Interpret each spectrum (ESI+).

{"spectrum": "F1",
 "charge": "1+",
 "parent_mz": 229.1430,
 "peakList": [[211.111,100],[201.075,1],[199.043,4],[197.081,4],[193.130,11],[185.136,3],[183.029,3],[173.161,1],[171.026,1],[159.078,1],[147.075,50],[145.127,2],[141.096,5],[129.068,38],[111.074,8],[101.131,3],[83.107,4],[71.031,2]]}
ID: Ion formula probably C12H21O4+. This scan alone may not settle the call. Much of the strong signal is not assigned to this ion. It comes off at 8.2 min.

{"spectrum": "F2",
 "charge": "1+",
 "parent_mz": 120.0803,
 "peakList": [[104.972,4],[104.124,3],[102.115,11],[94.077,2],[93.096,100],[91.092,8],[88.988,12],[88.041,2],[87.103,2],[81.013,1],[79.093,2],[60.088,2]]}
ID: Ion formula probably C8H10N+. This scan alone may not settle the call. Much of the strong signal is not assigned to this ion. It comes off at 8.2 min.

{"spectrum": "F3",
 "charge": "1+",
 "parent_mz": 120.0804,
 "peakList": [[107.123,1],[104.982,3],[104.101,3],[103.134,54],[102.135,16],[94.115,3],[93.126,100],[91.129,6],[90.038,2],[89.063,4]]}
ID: Ion formula probably C8H10N+. This scan alone may not settle the call. Much of the strong signal is not assigned to this ion. It comes off at 8.2 min.

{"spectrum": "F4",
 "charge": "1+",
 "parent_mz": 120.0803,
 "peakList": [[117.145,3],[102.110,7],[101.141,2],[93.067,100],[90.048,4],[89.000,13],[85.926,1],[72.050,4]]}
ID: Ion formula probably C8H10N+. This scan alone may not settle the call. Much of the strong signal is not assigned to this ion. It comes off at 8.2 min.

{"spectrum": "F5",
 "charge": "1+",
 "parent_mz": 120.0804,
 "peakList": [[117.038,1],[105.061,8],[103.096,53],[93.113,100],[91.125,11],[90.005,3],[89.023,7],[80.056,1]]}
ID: Ion formula probably C8H10N+. This scan alone may not settle the call. Much of the strong signal is not assigned to this ion. It comes off at 8.2 min.

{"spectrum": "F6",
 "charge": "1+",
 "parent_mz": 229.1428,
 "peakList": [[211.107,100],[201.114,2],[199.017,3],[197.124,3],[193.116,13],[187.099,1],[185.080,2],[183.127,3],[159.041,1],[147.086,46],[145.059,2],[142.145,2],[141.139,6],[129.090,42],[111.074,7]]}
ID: Ion formula probably C12H21O4+. This scan alone may not settle the call. Much of the strong signal is not assigned to this ion. It comes off at 8.2 min.

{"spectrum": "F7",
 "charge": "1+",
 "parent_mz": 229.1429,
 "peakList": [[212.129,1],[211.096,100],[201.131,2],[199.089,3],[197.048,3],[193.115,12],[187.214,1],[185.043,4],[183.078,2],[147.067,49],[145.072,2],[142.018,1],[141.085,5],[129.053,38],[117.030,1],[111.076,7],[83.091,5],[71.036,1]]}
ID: Ion formula probably C12H21O4+. This scan alone may not settle the call. Much of the strong signal is not assigned to this ion. It comes off at 8.2 min.

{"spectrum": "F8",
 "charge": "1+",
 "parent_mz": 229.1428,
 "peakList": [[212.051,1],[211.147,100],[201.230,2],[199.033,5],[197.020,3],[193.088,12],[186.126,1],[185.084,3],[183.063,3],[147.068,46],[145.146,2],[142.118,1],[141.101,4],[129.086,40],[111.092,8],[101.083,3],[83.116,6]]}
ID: The ion is C12H21O4+. This scan alone may not settle the call. Much of the strong signal is not assigned to this ion. It comes off at 8.2 min.

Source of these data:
Acquired on: LTQ Orbitrap Velos (Thermo Scientific)
Run type: pooled QC
Study: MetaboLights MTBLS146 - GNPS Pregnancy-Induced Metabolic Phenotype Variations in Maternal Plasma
